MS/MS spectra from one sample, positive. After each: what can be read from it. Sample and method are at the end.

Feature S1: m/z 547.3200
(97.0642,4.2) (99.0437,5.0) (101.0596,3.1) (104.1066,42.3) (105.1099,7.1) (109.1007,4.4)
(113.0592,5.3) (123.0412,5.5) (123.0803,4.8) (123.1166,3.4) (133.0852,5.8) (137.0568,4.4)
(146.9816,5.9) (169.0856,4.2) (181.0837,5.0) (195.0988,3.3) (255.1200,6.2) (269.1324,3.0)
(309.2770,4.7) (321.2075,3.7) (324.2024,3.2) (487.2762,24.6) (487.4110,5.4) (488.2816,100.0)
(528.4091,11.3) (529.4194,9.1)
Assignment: Low-mass fragments fit 133.0852 C6H13O3+, 113.0592 C6H9O2+, 104.1066 C5H14NO+, 99.0437 C5H7O2+. Commonly read as 104.1066 (choline), though other structures fit. Formula: undetermined. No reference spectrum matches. Observed at 9.5 min.

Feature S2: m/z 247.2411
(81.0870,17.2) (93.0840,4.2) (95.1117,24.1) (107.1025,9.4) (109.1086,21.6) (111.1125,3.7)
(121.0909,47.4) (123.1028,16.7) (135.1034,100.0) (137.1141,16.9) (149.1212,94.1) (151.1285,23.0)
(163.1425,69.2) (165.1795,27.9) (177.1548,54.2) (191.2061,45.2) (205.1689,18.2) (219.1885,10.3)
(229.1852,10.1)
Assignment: The ion is C18H31+. A better scan would help confirm this. Much of the strong signal is not assigned to this ion. Observed at 9.7 min.

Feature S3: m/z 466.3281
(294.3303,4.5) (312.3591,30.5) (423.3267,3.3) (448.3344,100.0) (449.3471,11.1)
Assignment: The ion is C23H49NO6P+. A better scan would help confirm this. Much of the strong signal is not assigned to this ion. Observed at 10.4 min.

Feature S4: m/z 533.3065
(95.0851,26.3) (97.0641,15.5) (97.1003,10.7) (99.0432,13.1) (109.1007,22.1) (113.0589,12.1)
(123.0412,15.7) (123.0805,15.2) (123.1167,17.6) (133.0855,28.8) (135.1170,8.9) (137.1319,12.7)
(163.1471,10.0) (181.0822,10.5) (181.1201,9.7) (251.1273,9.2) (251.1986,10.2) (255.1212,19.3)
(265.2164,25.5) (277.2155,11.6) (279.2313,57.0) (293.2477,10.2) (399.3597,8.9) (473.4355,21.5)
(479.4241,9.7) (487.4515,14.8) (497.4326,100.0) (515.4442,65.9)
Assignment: Low-mass fragments fit 163.1471 C12H19+, 137.1319 C10H17+, 135.1170 C10H15+, 133.0855 C6H13O3+, 123.1167 C9H15+, 123.0805 C8H11O+, 109.1007 C8H13+, 97.0641 C6H9O+, 95.0851 C7H11+. Commonly read as 133.0855 (polyethylene glycol unit), though other structures fit. Formula: undetermined. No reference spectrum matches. Observed at 10.5 min.

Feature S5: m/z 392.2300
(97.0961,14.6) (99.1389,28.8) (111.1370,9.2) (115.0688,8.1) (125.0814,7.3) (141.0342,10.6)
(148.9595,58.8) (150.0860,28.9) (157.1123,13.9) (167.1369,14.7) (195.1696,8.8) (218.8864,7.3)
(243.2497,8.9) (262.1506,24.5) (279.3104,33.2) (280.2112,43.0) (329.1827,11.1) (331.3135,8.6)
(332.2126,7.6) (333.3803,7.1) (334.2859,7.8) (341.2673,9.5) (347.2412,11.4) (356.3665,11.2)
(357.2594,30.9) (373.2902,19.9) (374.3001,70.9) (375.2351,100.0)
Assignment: Low-mass fragments fit 125.0814 C5H9N4+. Formula: undetermined. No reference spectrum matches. Observed at 10.9 min.

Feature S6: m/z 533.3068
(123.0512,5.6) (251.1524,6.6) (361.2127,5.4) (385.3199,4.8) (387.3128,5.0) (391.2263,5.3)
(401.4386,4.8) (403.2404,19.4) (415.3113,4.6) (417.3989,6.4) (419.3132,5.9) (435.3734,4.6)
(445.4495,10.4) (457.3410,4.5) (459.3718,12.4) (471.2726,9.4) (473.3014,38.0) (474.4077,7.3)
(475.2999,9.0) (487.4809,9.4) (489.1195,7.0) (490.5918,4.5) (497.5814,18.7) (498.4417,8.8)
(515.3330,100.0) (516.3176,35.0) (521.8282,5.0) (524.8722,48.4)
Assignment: Tentative composition C30H45O8+. A better scan would help confirm this. Much of the strong signal is not assigned to this ion. Observed at 12.8 min.

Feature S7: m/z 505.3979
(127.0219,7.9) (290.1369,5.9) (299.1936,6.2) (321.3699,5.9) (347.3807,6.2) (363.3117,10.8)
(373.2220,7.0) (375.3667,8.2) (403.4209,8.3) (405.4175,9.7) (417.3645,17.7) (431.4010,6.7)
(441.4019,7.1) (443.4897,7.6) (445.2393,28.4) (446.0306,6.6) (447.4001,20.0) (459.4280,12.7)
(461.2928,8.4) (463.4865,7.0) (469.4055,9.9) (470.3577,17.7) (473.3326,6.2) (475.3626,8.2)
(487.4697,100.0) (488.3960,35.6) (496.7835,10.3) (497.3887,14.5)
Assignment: Tentative composition C30H53N2O4+. A better scan would help confirm this. Observed at 15.8 min.

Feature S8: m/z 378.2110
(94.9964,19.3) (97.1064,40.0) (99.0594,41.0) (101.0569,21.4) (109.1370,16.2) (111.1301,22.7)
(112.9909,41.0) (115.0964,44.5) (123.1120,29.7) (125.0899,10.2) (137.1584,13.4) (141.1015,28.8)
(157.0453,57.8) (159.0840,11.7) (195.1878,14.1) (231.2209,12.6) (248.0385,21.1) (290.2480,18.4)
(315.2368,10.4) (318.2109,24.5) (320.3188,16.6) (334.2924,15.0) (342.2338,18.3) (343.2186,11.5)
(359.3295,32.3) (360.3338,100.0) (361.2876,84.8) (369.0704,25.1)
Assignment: Mass differences fit HCl to 342.2338. Low-mass fragments fit 141.1015 C7H13N2O+. Formula: undetermined. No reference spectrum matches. Observed at 16.4 min.

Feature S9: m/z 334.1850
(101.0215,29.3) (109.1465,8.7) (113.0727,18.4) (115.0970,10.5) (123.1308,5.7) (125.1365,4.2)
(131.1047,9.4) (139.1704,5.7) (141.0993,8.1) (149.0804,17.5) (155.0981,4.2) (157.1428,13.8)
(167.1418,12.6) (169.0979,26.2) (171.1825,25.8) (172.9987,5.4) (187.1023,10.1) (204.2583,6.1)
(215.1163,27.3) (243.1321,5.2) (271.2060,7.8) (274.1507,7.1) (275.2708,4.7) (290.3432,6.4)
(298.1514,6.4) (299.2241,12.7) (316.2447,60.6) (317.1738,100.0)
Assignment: Low-mass fragments fit 149.0804 C6H13O4+, 115.0970 C4H11N4+. Formula: undetermined. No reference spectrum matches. Observed at 16.5 min.

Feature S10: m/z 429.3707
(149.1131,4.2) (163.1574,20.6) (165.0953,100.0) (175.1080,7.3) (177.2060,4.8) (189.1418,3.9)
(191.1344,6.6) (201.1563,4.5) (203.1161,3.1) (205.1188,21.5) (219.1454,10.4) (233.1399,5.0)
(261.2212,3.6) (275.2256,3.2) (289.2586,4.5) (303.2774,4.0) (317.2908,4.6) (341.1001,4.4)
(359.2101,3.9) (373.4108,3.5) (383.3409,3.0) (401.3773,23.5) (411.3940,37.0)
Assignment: Tentative composition C29H49O2+. Much of the strong signal is not assigned to this ion. Observed at 16.8 min.

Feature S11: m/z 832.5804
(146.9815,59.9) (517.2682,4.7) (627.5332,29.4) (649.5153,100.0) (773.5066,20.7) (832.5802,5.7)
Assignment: Tentatively the lipid PC 38:4 (C46H84NO8P, [M+Na]+). Observed at 20.2 min.
Annotated peaks: m/z 146.9815 C2H5NaO4P+; m/z 517.2682 C27H43NaO6P+; m/z 627.5332 C41H71O4+; m/z 773.5066 C43H75NaO8P+ loss of C3H9N; m/z 832.5802 C46H84NNaO8P+ precursor

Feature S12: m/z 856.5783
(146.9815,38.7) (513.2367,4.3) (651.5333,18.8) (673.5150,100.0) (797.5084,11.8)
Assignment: Tentatively the lipid PC 40:6 (C48H84NO8P, [M+Na]+). Observed at 20.3 min.
Annotated peaks: m/z 146.9815 C2H5NaO4P+; m/z 513.2367 C27H39NaO6P+; m/z 651.5333 C43H71O4+; m/z 797.5084 C45H75NaO8P+ loss of C3H9N

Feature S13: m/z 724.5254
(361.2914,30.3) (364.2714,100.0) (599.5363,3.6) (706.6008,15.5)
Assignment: Tentative composition C41H75NO7P+. A better scan would help confirm this. Observed at 20.3 min.

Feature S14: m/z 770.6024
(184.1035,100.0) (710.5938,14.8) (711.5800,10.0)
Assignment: Tentative composition C44H85NO7P+. Much of the strong signal is not assigned to this ion. Observed at 20.4 min.

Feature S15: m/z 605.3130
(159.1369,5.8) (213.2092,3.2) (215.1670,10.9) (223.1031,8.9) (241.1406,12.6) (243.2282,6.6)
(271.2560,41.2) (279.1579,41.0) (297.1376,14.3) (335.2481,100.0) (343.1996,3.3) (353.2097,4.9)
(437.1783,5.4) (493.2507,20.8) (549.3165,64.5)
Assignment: The ion is C33H51O6P2+. A better scan would help confirm this. Observed at 20.4 min.

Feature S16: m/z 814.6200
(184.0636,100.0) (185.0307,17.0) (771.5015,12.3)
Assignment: Tentatively the lipid PC 38:3 (C46H86NO8P, [M+H]+). What was isolated is the M+2 isotope of that ion. Observed at 21.7 min.

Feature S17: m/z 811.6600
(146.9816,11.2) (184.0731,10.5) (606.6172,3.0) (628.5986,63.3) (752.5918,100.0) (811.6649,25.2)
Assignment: Probably SM 40:0;O2, C45H93N2O6P, as [M+Na]+. Observed at 23.7 min.
Annotated peaks: m/z 146.9816 C2H5NaO4P+; m/z 752.5918 C42H84NNaO6P+ loss of C3H9N; m/z 811.6649 C45H93N2NaO6P+ precursor

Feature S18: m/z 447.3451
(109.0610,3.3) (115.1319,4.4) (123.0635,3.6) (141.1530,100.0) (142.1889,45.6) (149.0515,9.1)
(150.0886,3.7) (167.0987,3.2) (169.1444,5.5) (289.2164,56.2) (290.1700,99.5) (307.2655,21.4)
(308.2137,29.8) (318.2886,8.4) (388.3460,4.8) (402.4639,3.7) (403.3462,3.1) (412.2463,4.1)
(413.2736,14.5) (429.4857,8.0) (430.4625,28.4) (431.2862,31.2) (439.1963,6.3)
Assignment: Tentative composition C28H47O4+. Much of the strong signal is not assigned to this ion. Observed at 23.9 min.

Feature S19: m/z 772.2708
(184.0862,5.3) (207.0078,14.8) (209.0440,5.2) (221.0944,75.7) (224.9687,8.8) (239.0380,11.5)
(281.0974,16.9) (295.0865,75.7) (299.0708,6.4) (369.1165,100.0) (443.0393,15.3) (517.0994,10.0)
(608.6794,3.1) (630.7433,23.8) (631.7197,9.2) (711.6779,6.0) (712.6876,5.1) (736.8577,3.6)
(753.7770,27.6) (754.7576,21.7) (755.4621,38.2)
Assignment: Likely siloxane background ion. A better scan would help confirm this. Observed at 24.0 min.

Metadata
Species: Homo sapiens
Mass spectrometer: LTQ Velos ETD
Material: blood plasma
Method: LC-MS/MS lipidomics, positive mode
Study: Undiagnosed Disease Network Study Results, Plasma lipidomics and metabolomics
